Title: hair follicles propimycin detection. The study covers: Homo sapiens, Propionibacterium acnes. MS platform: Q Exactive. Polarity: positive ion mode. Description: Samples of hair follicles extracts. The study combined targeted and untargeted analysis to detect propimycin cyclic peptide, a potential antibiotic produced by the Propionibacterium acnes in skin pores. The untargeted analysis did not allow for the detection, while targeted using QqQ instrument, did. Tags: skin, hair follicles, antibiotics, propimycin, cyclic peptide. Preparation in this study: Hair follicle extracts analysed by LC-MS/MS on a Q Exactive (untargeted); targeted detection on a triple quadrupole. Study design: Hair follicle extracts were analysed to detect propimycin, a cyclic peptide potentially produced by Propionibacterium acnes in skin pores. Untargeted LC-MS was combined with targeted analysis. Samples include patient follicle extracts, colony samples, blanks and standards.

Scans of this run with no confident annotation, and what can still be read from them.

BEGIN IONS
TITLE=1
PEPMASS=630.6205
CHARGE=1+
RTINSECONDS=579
81.0701 19 C6H9+
95.0855 19 C7H11+
255.2315 23 C16H31O2+
264.2682 28 C18H34N+
269.2472 20 C17H33O2+
283.2626 56 C18H35O2+
390.3730 32 C26H48NO+
612.6072 100 C42H78NO+ loss of H2O
613.6114 59 C42H79NO+•
630.6193 71 C42H80NO2+ (precursor)
END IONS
A weak lead: Cer 42:2;O2, C42H81NO3, [M+H-H2O]+. A better scan would help confirm this.

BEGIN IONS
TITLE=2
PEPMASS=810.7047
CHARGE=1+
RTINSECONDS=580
83.0857 13 C6H11+
85.1012 100 C6H13+
97.1012 21 C7H13+
99.1168 19 C7H15+
111.1168 15 C8H15+
117.0910 46 C6H13O2+
253.2887 15 C18H37+
311.3301 24 C21H43O+
369.3725 26 C24H49O2+
447.3466 18
END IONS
Likely formula C45H92O10 ([M+NH4]+, ion C45H96NO10+).
Chance of each structure for C45H92O10 [M+NH4]+: CCCCCCCCCCCCCCCCCCOCC(C)OCC(C)OCC(C)OCC(C)OCC(C)OCC(C)OCC(C)OCC(C)OCC(C)O (in silico): 0.15; CCCCCCCCCCCCCCCCCCOC(C)COC(C)COC(C)COC(C)COC(C)COC(C)COC(C)COC(C)COC(C)CO: 0.08; not listed: 0.77

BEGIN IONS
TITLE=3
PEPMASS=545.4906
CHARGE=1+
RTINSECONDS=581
81.0707 4 C6H9+
83.0861 2 C6H11+
85.1017 2 C6H13+
95.0857 5 C7H11+
107.0866 3 C8H11+
109.1021 3 C8H13+
113.0966 3 C7H13O+
121.1026 4
283.2653 3
545.4905 100 C36H65O3+ (precursor)
END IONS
A weak lead: FA 36:3;O2, C36H66O4, [M+H-H2O]+. A better scan would help confirm this.

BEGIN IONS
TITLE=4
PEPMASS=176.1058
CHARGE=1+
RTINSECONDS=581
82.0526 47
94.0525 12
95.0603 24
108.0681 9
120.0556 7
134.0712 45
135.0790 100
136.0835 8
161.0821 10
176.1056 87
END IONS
Ion formula probably C11H14NO+. This spectrum alone may not be enough to confirm it.

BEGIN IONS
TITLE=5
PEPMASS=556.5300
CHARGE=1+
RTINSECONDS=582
81.0700 35 C6H9+
95.0855 28 C7H11+
121.1011 23 C9H13+
264.2682 100 C18H34N+
265.2727 85
281.2471 53 C18H33O2+
282.2783 59 C18H36NO+
300.2889 41 C18H38NO2+
538.5182 87 C34H68NO3+ loss of H2O
539.5218 46
END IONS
A weak lead: Cer 34:0;O3, C34H69NO4, [M+H]+.

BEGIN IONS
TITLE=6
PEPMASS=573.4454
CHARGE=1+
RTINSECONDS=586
81.0709 82 C6H9+
93.0709 59 C7H9+
95.0856 100 C7H11+
105.0710 29 C8H9+
107.0863 31 C8H11+
109.1019 53 C8H13+
113.0970 55 C7H13O+
121.1024 84
135.1184 60
337.3158 30
END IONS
Likely formula C34H62O5 ([M+Na]+, ion C34H62NaO5+). Likely class: Glycerolipids.

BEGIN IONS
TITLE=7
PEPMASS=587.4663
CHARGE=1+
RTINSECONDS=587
81.0701 13 C6H9+
83.0865 7 C6H11+
85.1013 10 C6H13+
95.0856 17 C7H11+
109.1011 10 C8H13+
285.2423 7 C17H33O3+
313.2729 38 C19H37O3+
314.2759 16
551.5051 10
587.4632 100 C35H64NaO5+ (precursor)
END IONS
Ion formula probably C35H64NaO5+.

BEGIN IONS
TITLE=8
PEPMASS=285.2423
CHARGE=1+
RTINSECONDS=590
81.0701 19 C6H9+
83.0865 7 C6H11+
85.1013 18 C6H13+
95.0856 27 C7H11+ loss of C10H22O3
97.1016 9 C7H13+ loss of C10H20O3
109.1012 14 C8H13+ loss of C9H20O3
123.1168 8 C9H15+ loss of C8H18O3
211.2090 7
229.2163 8 C14H29O2+ loss of C3H4O
285.2421 100 C17H33O3+ (precursor)
END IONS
A weak lead: MG 14:0, C17H34O4, [M+H-H2O]+.
